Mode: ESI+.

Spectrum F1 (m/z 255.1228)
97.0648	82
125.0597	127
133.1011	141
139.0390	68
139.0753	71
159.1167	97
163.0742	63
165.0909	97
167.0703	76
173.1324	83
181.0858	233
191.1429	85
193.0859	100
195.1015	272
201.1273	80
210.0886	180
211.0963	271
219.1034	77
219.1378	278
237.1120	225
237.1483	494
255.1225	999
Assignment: Likely formula C13H18O5 ([M+H]+, ion C13H19O5+). tR 3.3 min.
Peaks: 255.1225 C13H19O5+ precursor; 237.1120 C13H17O4+ loss of H2O; 211.0963 C11H15O4+ loss of C2H4O; 210.0886 C11H14O4+•; 195.1015 C11H15O3+ loss of C2H4O2; 193.0859 C11H13O3+ loss of C2H6O2; 181.0858 C10H13O3+ loss of C3H6O2; 167.0703 C9H11O3+ loss of C4H8O2; 165.0909 C10H13O2+ loss of C3H6O3; 159.1167 C12H15+ loss of CH4O5; 139.0753 C8H11O2+ loss of C5H8O3; 139.0390 C7H7O3+ loss of C6H12O2; 125.0597 C7H9O2+ loss of C6H10O3; 97.0648 C6H9O+ loss of C7H10O4

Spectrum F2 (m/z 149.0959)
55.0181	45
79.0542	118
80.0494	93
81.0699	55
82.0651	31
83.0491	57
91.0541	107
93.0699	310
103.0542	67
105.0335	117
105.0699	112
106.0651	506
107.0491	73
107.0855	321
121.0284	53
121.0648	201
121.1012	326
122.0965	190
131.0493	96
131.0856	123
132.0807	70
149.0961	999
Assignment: Composition C10H13O+; not identified further. tR 3.4 min.
Peaks: 149.0961 C10H13O+ precursor; 131.0856 C10H11+ loss of H2O; 121.0648 C8H9O+ loss of C2H4; 107.0855 C8H11+ loss of C2H2O; 107.0491 C7H7O+ loss of C3H6; 105.0699 C8H9+ loss of C2H4O; 105.0335 C7H5O+ loss of C3H8; 103.0542 C8H7+ loss of C2H6O; 93.0699 C7H9+ loss of C3H4O; 91.0541 C7H7+ loss of C3H6O; 83.0491 C5H7O+ loss of C5H6; 81.0699 C6H9+ loss of C4H4O; 79.0542 C6H7+ loss of C4H6O; 55.0181 C3H3O+ loss of C7H10

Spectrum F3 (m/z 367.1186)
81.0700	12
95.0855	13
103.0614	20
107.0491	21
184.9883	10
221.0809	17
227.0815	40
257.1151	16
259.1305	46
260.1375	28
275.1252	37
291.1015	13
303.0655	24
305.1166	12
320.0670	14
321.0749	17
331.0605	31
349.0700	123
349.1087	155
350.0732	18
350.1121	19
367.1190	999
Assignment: Losses from the precursor: H2O to 349.1087. Low-mass fragments fit 107.0491 C7H7O+, 95.0855 C7H11+, 81.0700 C6H9+. Formula: undetermined. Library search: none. tR 3.5 min.

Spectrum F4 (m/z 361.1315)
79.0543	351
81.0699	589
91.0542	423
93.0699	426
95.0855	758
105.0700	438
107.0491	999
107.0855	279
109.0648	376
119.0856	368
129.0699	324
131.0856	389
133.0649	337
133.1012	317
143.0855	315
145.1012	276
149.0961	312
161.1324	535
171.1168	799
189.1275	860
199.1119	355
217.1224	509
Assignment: Best ion formula, uncertain: C16H25O7S+. This ion alone may not settle the call. tR 3.5 min.
Peaks: 217.1224 C14H17O2+ loss of C2H8O5S; 199.1119 C14H15O+ loss of C2H10O6S; 189.1275 C13H17O+ loss of C3H8O6S; 171.1168 C13H15+ loss of C3H10O7S; 161.1324 C12H17+ loss of C4H8O7S; 149.0961 C10H13O+; 145.1012 C11H13+; 143.0855 C11H11+; 133.0649 C9H9O+; 131.0856 C10H11+; 129.0699 C10H9+; 119.0856 C9H11+; 109.0648 C7H9O+; 107.0855 C8H11+; 107.0491 C7H7O+; 105.0700 C8H9+; 95.0855 C7H11+; 93.0699 C7H9+; 91.0542 C7H7+; 81.0699 C6H9+; 79.0543 C6H7+

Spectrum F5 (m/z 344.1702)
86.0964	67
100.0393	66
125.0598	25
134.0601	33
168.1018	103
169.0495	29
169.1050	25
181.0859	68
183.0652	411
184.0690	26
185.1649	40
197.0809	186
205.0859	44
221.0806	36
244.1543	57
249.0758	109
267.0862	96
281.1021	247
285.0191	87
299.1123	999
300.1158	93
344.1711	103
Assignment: Best ion formula, uncertain: C16H26NO7+. tR 3.1 min.
Peaks: 344.1711 C16H26NO7+ precursor; 299.1123 C14H19O7+ loss of C2H7N; 281.1021 C14H17O6+ loss of C2H9NO; 267.0862 C13H15O6+ loss of C3H11NO; 249.0758 C13H13O5+ loss of C3H13NO2; 244.1543 C12H22NO4+ loss of C4H4O3; 197.0809 C10H13O4+ loss of C6H13NO3; 183.0652 C9H11O4+ loss of C7H15NO3; 181.0859 C10H13O3+ loss of C6H13NO4; 168.1018 C9H14NO2+ loss of C7H12O5

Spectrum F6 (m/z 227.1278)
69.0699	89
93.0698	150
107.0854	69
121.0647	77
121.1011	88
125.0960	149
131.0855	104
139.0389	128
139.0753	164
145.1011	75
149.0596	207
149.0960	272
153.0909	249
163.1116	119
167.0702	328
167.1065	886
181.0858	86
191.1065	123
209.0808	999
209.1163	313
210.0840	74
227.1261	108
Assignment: Composition C12H19O4+; not identified further. This scan alone may not settle the call. tR 3.4 min.
Peaks: 227.1261 C12H19O4+ precursor; 209.1163 C12H17O3+ loss of H2O; 191.1065 C12H15O2+ loss of 2 H2O; 181.0858 C10H13O3+ loss of C2H6O; 167.1065 C10H15O2+ loss of C2H4O2; 167.0702 C9H11O3+ loss of C3H8O; 163.1116 C11H15O+ loss of CH2O2 + H2O; 153.0909 C9H13O2+ loss of C3H6O2; 149.0960 C10H13O+ loss of C2H6O3; 149.0596 C9H9O2+ loss of C3H10O2; 145.1011 C11H13+ loss of CH6O4; 139.0753 C8H11O2+ loss of C4H8O2; 139.0389 C7H7O3+ loss of C5H12O; 131.0855 C10H11+ loss of C2H8O4; 125.0960 C8H13O+ loss of C4H6O3; 121.0647 C8H9O+ loss of C4H10O3; 107.0854 C8H11+ loss of C4H8O4; 93.0698 C7H9+ loss of C5H10O4; 69.0699 C5H9+ loss of C7H10O4

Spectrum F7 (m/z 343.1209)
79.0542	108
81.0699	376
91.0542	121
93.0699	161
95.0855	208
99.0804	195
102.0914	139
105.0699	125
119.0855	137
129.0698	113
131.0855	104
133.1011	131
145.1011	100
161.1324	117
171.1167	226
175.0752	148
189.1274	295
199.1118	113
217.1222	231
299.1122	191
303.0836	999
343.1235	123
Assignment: Low-mass fragments fit 171.1167 C13H15+, 161.1324 C12H17+, 145.1011 C11H13+, 131.0855 C10H11+, 129.0698 C10H9+, 119.0855 C9H11+, 105.0699 C8H9+, 102.0914 C5H12NO+, 99.0804 C6H11O+, 95.0855 C7H11+, 93.0699 C7H9+, 91.0542 C7H7+, 81.0699 C6H9+, 79.0542 C6H7+. Formula: undetermined. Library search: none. tR 3.3 min.

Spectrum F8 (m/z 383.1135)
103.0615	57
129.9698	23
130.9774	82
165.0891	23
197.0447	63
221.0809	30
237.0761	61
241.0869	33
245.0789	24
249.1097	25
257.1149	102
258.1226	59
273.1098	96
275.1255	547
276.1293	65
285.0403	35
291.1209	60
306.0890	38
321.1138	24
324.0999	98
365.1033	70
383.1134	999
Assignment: Best ion formula, uncertain: C16H24NaO7S+. tR 3.3 min.
Peaks: 383.1134 C16H24NaO7S+ precursor; 365.1033 C16H22NaO6S+ loss of H2O; 324.0999 C14H21NaO5S+•; 321.1138 C15H22NaO4S+ loss of CH2O3; 291.1209 C14H20NaO5+ loss of C2H4O2S; 285.0403 C10H14NaO6S+ loss of C6H10O; 275.1255 C14H20NaO4+ loss of C2H4O3S; 273.1098 C14H18NaO4+ loss of C2H6O3S; 258.1226 C14H19NaO3+•; 257.1149 C14H18NaO3+ loss of C2H6O4S; 249.1097 C12H18NaO4+ loss of C4H6O3S; 245.0789 C12H14NaO4+ loss of C4H10O3S; 237.0761 C12H13O5+ loss of C4H11NaO2S; 221.0809 C12H13O4+ loss of C4H11NaO3S; 197.0447 C9H9O5+ loss of C7H15NaO2S; 165.0891 C8H14NaO2+; 130.9774 C2H4NaO3S+

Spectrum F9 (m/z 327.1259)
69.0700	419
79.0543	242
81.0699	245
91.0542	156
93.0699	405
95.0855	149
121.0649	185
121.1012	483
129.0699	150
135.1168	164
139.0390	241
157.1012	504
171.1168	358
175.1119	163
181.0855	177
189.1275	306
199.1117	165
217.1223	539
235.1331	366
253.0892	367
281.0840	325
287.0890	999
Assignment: Losses from the precursor: C2H6O to 281.0840. Low-mass fragments fit 171.1168 C13H15+, 157.1012 C12H13+, 139.0390 C7H7O3+, 129.0699 C10H9+, 121.0649 C8H9O+, 95.0855 C7H11+, 93.0699 C7H9+, 91.0542 C7H7+, 81.0699 C6H9+, 79.0543 C6H7+, 69.0700 C5H9+. Formula: undetermined. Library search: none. tR 3.6 min.

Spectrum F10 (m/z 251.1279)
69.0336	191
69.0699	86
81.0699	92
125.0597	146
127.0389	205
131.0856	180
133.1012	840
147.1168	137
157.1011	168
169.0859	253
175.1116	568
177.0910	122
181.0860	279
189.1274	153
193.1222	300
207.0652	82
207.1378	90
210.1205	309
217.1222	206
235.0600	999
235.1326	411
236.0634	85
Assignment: Best ion formula, uncertain: C14H19O4+. tR 3.3 min.
Peaks: 207.1378 C13H19O2+ loss of CO2; 207.0652 C11H11O4+ loss of C3H8; 193.1222 C12H17O2+ loss of C2H2O2; 189.1274 C13H17O+ loss of CH2O3; 181.0860 C10H13O3+ loss of C4H6O; 177.0910 C11H13O2+ loss of C3H6O2; 175.1116 C12H15O+ loss of C2H4O3; 169.0859 C9H13O3+ loss of C5H6O; 157.1011 C12H13+ loss of C2H6O4; 131.0856 C10H11+ loss of C4H8O4; 127.0389 C6H7O3+ loss of C8H12O; 125.0597 C7H9O2+ loss of C7H10O2; 81.0699 C6H9+ loss of C8H10O4; 69.0699 C5H9+ loss of C9H10O4; 69.0336 C4H5O+ loss of C10H14O3

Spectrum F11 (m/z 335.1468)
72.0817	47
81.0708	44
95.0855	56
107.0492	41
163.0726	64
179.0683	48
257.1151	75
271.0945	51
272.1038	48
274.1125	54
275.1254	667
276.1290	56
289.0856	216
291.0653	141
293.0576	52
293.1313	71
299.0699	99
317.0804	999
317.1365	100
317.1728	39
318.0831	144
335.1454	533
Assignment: Best ion formula, uncertain: C16H24NaO6+. tR 3.6 min.

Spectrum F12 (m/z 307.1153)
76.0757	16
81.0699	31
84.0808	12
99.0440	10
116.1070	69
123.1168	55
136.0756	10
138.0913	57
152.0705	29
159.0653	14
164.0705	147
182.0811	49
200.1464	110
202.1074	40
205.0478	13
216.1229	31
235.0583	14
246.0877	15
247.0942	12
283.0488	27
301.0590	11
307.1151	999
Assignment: Composition C14H20NaO6+; not identified further. This scan alone may not settle the call. tR 3.3 min.

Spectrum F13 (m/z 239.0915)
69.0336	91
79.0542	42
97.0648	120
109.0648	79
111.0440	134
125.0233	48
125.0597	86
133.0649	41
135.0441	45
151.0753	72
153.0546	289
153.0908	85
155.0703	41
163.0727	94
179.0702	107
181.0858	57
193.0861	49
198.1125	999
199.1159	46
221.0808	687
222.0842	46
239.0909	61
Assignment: Likely formula C12H14O5 ([M+H]+, ion C12H15O5+). tR 3.3 min.
Peaks: 239.0909 C12H15O5+ precursor; 221.0808 C12H13O4+ loss of H2O; 193.0861 C11H13O3+ loss of CH2O2; 181.0858 C10H13O3+ loss of C2H2O2; 179.0702 C10H11O3+ loss of C2H4O2; 155.0703 C8H11O3+ loss of C4H4O2; 153.0908 C9H13O2+ loss of C3H2O3; 153.0546 C8H9O3+ loss of C4H6O2; 151.0753 C9H11O2+ loss of C3H4O3; 135.0441 C8H7O2+ loss of C4H8O3; 133.0649 C9H9O+ loss of C3H6O4; 125.0597 C7H9O2+ loss of C5H6O3; 125.0233 C6H5O3+ loss of C6H10O2; 111.0440 C6H7O2+ loss of C6H8O3; 109.0648 C7H9O+ loss of C5H6O4; 97.0648 C6H9O+ loss of C6H6O4; 79.0542 C6H7+ loss of C6H8O5; 69.0336 C4H5O+ loss of C8H10O4
Candidates for C12H14O5 [M+H]+, with the chance of each: Radicinol, CC=Cc1cc2c(c(=O)o1)C(O)C(O)C(C)O2 20%; CC=Cc1cc2c(c(=O)o1)C(O)C(C(C)O)O2 13%; other 67%

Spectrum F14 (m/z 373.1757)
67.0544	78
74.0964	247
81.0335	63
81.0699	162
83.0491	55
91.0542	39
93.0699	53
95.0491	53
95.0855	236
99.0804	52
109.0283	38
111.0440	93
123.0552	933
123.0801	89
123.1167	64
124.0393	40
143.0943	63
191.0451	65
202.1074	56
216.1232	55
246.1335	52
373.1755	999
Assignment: Best ion formula, uncertain: C20H25N2O5+. tR 3.2 min.
Peaks: 373.1755 C20H25N2O5+ precursor; 246.1335 C11H20NO5+ loss of C9H5N; 216.1232 C10H18NO4+ loss of C10H7NO; 202.1074 C9H16NO4+ loss of C11H9NO; 191.0451 C9H7N2O3+ loss of C11H18O2; 124.0393 C6H6NO2+; 123.1167 C9H15+; 123.0801 C8H11O+; 123.0552 C6H7N2O+; 111.0440 C6H7O2+; 109.0283 C6H5O2+; 99.0804 C6H11O+; 95.0855 C7H11+; 95.0491 C6H7O+; 93.0699 C7H9+; 91.0542 C7H7+; 83.0491 C5H7O+; 81.0699 C6H9+; 81.0335 C5H5O+; 74.0964 C4H12N+; 67.0544 C5H7+

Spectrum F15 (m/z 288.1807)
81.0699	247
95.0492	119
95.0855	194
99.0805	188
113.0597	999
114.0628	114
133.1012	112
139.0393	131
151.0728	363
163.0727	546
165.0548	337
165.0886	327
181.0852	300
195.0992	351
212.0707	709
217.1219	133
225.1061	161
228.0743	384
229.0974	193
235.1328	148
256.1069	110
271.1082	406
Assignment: Likely formula C14H22O5 ([M+NH4]+, ion C14H26NO5+). Much of the strong signal is not assigned to this ion. tR 3.1 min.

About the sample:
Species: Alternaria
Instrument: Q Exactive
Preparation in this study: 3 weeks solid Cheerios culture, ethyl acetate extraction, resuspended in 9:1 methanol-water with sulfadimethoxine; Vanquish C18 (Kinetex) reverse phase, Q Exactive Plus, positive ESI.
Extract: ethyl acetate
Material: fungal culture extract
Method: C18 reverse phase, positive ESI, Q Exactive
Time: 3 weeks
Study: Chemical and Genetic Fungal Diversity
Accession: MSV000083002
